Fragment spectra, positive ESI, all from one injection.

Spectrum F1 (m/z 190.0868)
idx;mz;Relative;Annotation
1;70.0652;143;C4H8N+
2;72.0809;147;
3;87.1000;154;
4;93.0449;194;
5;105.0701;999;C8H9+ (loss of C3H3NO2)
6;118.0651;237;C8H8N+ (loss of C3H4O2)
7;119.0693;180;
8;120.0809;409;C8H10N+ (loss of C3H2O2)
9;133.0646;153;C9H9O+ (loss of C2H3NO)
10;134.0716;348;
11;144.0812;325;C10H10N+ (loss of CH2O2)
12;147.0795;150;
What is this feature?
C11H12NO2+; most likely C11H11NO2 as [M+H]+. No structure assigned. Estimated probability 0.81. Energy setting: 60.

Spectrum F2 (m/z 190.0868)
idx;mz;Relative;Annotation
1;43.9724;125;
2;57.0229;123;
3;57.9173;128;
4;95.0606;129;
5;103.0546;183;C8H7+ (loss of C3H5NO2)
6;105.0702;999;C8H9+ (loss of C3H3NO2)
7;120.0561;138;
8;120.0811;933;C8H10N+ (loss of C3H2O2)
9;134.0715;275;
10;143.0735;196;C10H9N+•
11;144.0814;248;C10H10N+ (loss of CH2O2)
12;153.8315;123;
What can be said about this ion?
C11H12NO2+; most likely C11H11NO2 as [M+H]+. No structure assigned. Estimated probability 0.82. Energy setting: 60.
Chance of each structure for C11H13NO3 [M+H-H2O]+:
N-acetylphenylalanine, CC(=O)NC(Cc1ccccc1)C(=O)O (0.14)
none of these (0.86)

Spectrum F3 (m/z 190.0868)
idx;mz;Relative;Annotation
1;87.1000;127;
2;91.0544;136;C7H7+ (loss of C4H5NO2)
3;93.0448;129;
4;93.0704;66;C7H9+ (loss of C4H3NO2)
5;95.0260;71;
6;96.0447;141;C5H6NO+ (loss of C6H6O)
7;103.0545;272;C8H7+ (loss of C3H5NO2)
8;105.0700;615;C8H9+ (loss of C3H3NO2)
9;107.0605;113;
10;118.0656;107;C8H8N+ (loss of C3H4O2)
11;120.0810;999;C8H10N+ (loss of C3H2O2)
12;134.0607;74;C8H8NO+ (loss of C3H4O)
13;134.0717;119;
14;144.0813;147;C10H10N+ (loss of CH2O2)
15;146.0604;98;C9H8NO+ (loss of C2H4O)
16;147.0796;98;
Identity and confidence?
C11H12NO2+; most likely C11H11NO2 as [M+H]+. No structure assigned. Estimated probability 0.82. Energy setting: 60.

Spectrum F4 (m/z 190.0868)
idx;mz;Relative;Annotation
1;70.0653;134;C4H8N+
2;81.0136;81;
3;91.0546;236;C7H7+ (loss of C4H5NO2)
4;93.0448;152;
5;93.0704;84;C7H9+ (loss of C4H3NO2)
6;96.0449;105;C5H6NO+ (loss of C6H6O)
7;103.0545;272;C8H7+ (loss of C3H5NO2)
8;105.0701;653;C8H9+ (loss of C3H3NO2)
9;110.8825;86;
10;118.0654;135;C8H8N+ (loss of C3H4O2)
11;119.0776;79;
12;120.0809;999;C8H10N+ (loss of C3H2O2)
13;129.8969;97;
14;144.0814;256;C10H10N+ (loss of CH2O2)
Best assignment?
C11H12NO2+; most likely C11H11NO2 as [M+H]+. No structure assigned. Estimated probability 0.81. Energy setting: 60.

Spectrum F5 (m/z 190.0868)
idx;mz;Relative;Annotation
1;84.0940;122;
2;85.9594;136;
3;91.0547;141;C7H7+ (loss of C4H5NO2)
4;93.0449;194;
5;95.0604;123;
6;103.0545;145;C8H7+ (loss of C3H5NO2)
7;105.0700;908;C8H9+ (loss of C3H3NO2)
8;107.0609;167;
9;117.0707;125;C9H9+ (loss of C2H3NO2)
10;118.0652;273;C8H8N+ (loss of C3H4O2)
11;120.0810;999;C8H10N+ (loss of C3H2O2)
12;124.8998;134;
13;125.8645;147;
14;133.0637;176;
15;144.0812;418;C10H10N+ (loss of CH2O2)
Annotation?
C11H12NO2+; most likely C11H11NO2 as [M+H]+. No structure assigned. Estimated probability 0.81. Energy setting: 60.

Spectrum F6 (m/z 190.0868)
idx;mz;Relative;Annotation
1;42.9657;127;
2;50.9169;102;
3;81.0447;104;
4;87.0999;113;
5;91.0547;246;C7H7+ (loss of C4H5NO2)
6;93.0450;113;
7;105.0701;999;C8H9+ (loss of C3H3NO2)
8;115.9476;115;
9;116.0498;145;C8H6N+ (loss of C3H6O2)
10;118.0654;280;C8H8N+ (loss of C3H4O2)
11;119.0860;112;C9H11+ (loss of C2HNO2)
12;120.0723;134;
13;120.0810;568;C8H10N+ (loss of C3H2O2)
14;131.0182;140;
15;144.0813;315;C10H10N+ (loss of CH2O2)
16;147.0793;195;
17;162.0924;111;C10H12NO+ (loss of CO)
18;190.0881;117;C11H12NO2+ (precursor)
What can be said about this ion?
C11H12NO2+; most likely C11H11NO2 as [M+H]+. No structure assigned. Estimated probability 0.78. Energy setting: 60.

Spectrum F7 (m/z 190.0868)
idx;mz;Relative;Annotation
1;46.9239;126;
2;70.0652;132;C4H8N+
3;80.0496;169;C5H6N+
4;91.0543;145;C7H7+ (loss of C4H5NO2)
5;93.0449;133;
6;103.0546;145;C8H7+ (loss of C3H5NO2)
7;105.0337;156;C7H5O+ (loss of C4H7NO)
8;105.0701;999;C8H9+ (loss of C3H3NO2)
9;107.0605;165;
10;117.0704;222;C9H9+ (loss of C2H3NO2)
11;120.0561;185;
12;120.0811;783;C8H10N+ (loss of C3H2O2)
13;121.0760;137;
14;134.0714;201;
15;144.0811;236;C10H10N+ (loss of CH2O2)
16;152.9573;118;
17;153.8348;118;
18;188.1399;146;
Which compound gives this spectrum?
C11H12NO2+; most likely C11H11NO2 as [M+H]+. No structure assigned. Estimated probability 0.79. Energy setting: 60.

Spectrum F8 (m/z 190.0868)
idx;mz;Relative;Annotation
1;70.0652;175;C4H8N+
2;81.0452;222;
3;91.0546;249;C7H7+ (loss of C4H5NO2)
4;96.0444;195;C5H6NO+ (loss of C6H6O)
5;105.0700;999;C8H9+ (loss of C3H3NO2)
6;107.0609;211;
7;118.0651;259;C8H8N+ (loss of C3H4O2)
8;119.0688;217;
9;120.0811;617;C8H10N+ (loss of C3H2O2)
10;133.0636;252;
11;134.0717;271;
12;144.0814;251;C10H10N+ (loss of CH2O2)
13;147.0796;178;
14;153.8032;183;
15;153.8288;206;
16;162.0557;190;C9H8NO2+ (loss of C2H4)
17;162.0738;170;
18;190.0873;186;C11H12NO2+ (precursor)
What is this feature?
C11H12NO2+; most likely C11H11NO2 as [M+H]+. No structure assigned. This scan alone may not settle the call. Estimated probability 0.79. Energy setting: 60.

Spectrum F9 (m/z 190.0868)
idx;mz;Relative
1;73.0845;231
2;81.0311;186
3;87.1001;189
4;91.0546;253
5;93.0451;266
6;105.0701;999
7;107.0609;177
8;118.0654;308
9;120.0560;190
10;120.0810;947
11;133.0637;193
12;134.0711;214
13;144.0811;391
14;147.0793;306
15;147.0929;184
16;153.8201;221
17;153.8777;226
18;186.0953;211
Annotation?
Ion formula probably C11H12NO2+. This scan alone may not settle the call. Energy setting: 60.

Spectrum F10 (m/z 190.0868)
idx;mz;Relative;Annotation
1;45.0434;120;
2;83.8981;118;
3;91.0545;245;C7H7+ (loss of C4H5NO2)
4;93.0451;221;
5;96.0446;177;C5H6NO+ (loss of C6H6O)
6;102.9961;115;
7;105.0338;172;C7H5O+ (loss of C4H7NO)
8;105.0701;999;C8H9+ (loss of C3H3NO2)
9;117.0705;148;C9H9+ (loss of C2H3NO2)
10;118.0656;246;C8H8N+ (loss of C3H4O2)
11;120.0813;593;C8H10N+ (loss of C3H2O2)
12;142.8819;105;
13;144.0813;240;C10H10N+ (loss of CH2O2)
14;148.0869;118;
15;153.1597;117;
16;190.0879;156;C11H12NO2+ (precursor)
Best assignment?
C11H12NO2+; most likely C11H11NO2 as [M+H]+. No structure assigned. Estimated probability 0.79. Energy setting: 60.

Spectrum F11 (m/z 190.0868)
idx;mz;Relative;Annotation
1;55.0546;156;C4H7+
2;58.9516;123;
3;80.0500;165;C5H6N+
4;90.9627;168;
5;91.0545;379;C7H7+ (loss of C4H5NO2)
6;93.0449;187;
7;105.0340;195;C7H5O+ (loss of C4H7NO)
8;105.0702;999;C8H9+ (loss of C3H3NO2)
9;107.0605;172;
10;120.0808;824;C8H10N+ (loss of C3H2O2)
11;133.0639;211;
12;134.0041;131;
13;134.0717;226;
14;144.0812;312;C10H10N+ (loss of CH2O2)
15;162.1026;155;
16;178.0471;131;
Best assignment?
C11H12NO2+; most likely C11H11NO2 as [M+H]+. No structure assigned. Estimated probability 0.78. Energy setting: 60.

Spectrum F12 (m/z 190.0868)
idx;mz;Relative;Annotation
1;70.0652;173;C4H8N+
2;72.0810;170;
3;79.0548;187;C6H7+
4;91.0542;184;C7H7+ (loss of C4H5NO2)
5;98.0966;182;
6;103.9031;154;
7;105.0338;263;C7H5O+ (loss of C4H7NO)
8;105.0700;999;C8H9+ (loss of C3H3NO2)
9;117.0700;184;C9H9+ (loss of C2H3NO2)
10;118.0656;272;C8H8N+ (loss of C3H4O2)
11;120.0809;848;C8H10N+ (loss of C3H2O2)
12;121.0404;191;
13;144.0812;551;C10H10N+ (loss of CH2O2)
14;144.8661;165;
15;148.0880;180;C10H12O+•
16;190.0864;180;C11H12NO2+ (precursor)
What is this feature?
C11H12NO2+; most likely C11H11NO2 as [M+H]+. No structure assigned. Estimated probability 0.78. Energy setting: 60.

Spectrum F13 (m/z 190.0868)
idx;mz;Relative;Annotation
1;46.9620;128;
2;51.9842;131;
3;71.8891;131;
4;86.0967;285;
5;91.0544;213;C7H7+ (loss of C4H5NO2)
6;93.0449;225;
7;105.0700;999;C8H9+ (loss of C3H3NO2)
8;107.0607;146;
9;118.0655;265;C8H8N+ (loss of C3H4O2)
10;120.0810;764;C8H10N+ (loss of C3H2O2)
11;134.0716;224;
12;144.0812;299;C10H10N+ (loss of CH2O2)
13;147.0793;135;
14;148.0878;164;C10H12O+•
15;162.0747;158;
16;164.1758;174;
What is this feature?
C11H12NO2+; most likely C11H11NO2 as [M+H]+. No structure assigned. Estimated probability 0.80. Energy setting: 60.

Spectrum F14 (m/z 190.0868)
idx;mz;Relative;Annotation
1;80.0497;168;C5H6N+
2;85.9608;134;
3;86.0966;253;
4;87.1002;149;
5;89.9967;153;
6;91.0547;224;C7H7+ (loss of C4H5NO2)
7;93.0448;254;
8;103.0546;154;C8H7+ (loss of C3H5NO2)
9;105.0447;167;
10;105.0700;999;C8H9+ (loss of C3H3NO2)
11;112.0745;136;
12;118.0655;296;C8H8N+ (loss of C3H4O2)
13;120.0812;567;C8H10N+ (loss of C3H2O2)
14;134.0715;302;
15;144.0812;438;C10H10N+ (loss of CH2O2)
16;153.8445;166;
17;153.8714;168;
18;166.8995;148;
Annotation?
C11H12NO2+; most likely C11H11NO2 as [M+H]+. No structure assigned. This scan alone may not settle the call. Estimated probability 0.76. Energy setting: 60.

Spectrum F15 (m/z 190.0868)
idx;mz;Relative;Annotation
1;72.0444;150;C3H6NO+
2;79.0544;183;C6H7+
3;81.0449;239;
4;87.0998;182;
5;91.0545;529;C7H7+ (loss of C4H5NO2)
6;93.0450;154;
7;105.0450;163;
8;105.0700;999;C8H9+ (loss of C3H3NO2)
9;107.0497;126;C7H7O+ (loss of C4H5NO)
10;119.1542;138;
11;120.0719;132;
12;120.0811;376;C8H10N+ (loss of C3H2O2)
13;130.0657;185;C9H8N+ (loss of C2H4O2)
14;133.0639;239;
15;133.0764;221;
16;134.0715;305;
17;144.0811;275;C10H10N+ (loss of CH2O2)
18;153.8132;174;
What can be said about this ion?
C11H12NO2+; most likely C11H11NO2 as [M+H]+. No structure assigned. Estimated probability 0.81. Energy setting: 60.

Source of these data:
Sample origin: Bacteroides uniformis
Instrument: Thermo Orbitrap Exploris 480
Material: culture supernatant
Strain: strain C8
Medium: tryptic soy broth
Run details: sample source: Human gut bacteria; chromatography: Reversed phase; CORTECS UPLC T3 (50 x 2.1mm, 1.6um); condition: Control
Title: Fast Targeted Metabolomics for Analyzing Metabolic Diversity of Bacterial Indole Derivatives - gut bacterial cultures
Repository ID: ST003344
